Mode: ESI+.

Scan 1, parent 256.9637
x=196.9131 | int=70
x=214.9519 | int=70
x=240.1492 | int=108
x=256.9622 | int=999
Likely inorganic or metal-containing ion. Eluted at 0.9 min.

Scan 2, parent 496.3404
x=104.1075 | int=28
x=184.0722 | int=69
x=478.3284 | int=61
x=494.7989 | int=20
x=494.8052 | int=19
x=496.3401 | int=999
Mass differences fit H2O to 478.3284. Main product ions: 478.3284 C24H49NO6P+, 184.0722 C5H15NO4P+, 104.1075 C5H14NO+. Best ion formula, uncertain: C24H51NO7P+. Eluted at 2.9 min.

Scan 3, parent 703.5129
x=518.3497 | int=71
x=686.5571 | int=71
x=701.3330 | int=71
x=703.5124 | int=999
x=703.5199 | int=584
Best ion formula, uncertain: C38H73NO8P+. The selected precursor is its M+1 isotope peak. Eluted at 6.6 min.

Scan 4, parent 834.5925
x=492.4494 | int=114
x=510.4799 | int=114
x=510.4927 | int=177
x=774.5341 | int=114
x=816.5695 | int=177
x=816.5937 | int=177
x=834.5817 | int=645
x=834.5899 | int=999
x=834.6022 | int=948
Peaks explained: 774.5341 C41H76NO12+, 510.4927 C32H64NO3+. Ion C44H84NO13+, likely [M+H]+ of C44H83NO13; structure open. Eluted at 7.5 min.

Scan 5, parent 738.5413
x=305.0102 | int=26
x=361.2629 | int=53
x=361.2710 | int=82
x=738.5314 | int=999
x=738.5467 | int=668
Best ion formula, uncertain: C42H77NO7P+. Eluted at 11.0 min.

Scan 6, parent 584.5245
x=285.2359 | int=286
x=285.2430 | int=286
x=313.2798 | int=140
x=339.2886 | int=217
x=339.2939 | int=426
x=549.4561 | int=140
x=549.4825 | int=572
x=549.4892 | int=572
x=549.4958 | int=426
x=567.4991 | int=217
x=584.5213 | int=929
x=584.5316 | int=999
Mass differences fit NH3 to 567.4991, H2O + NH3 to 549.4892. Best ion formula, uncertain: C35H70NO5+. This scan alone may not settle the call. Eluted at 12.1 min.

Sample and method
Organism: Homo sapiens
Preparation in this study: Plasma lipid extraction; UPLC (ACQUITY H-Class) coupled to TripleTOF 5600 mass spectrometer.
Material: plasma
Title: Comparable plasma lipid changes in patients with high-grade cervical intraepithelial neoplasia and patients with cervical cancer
Tags: Cervical cancer, Lipid metabolism
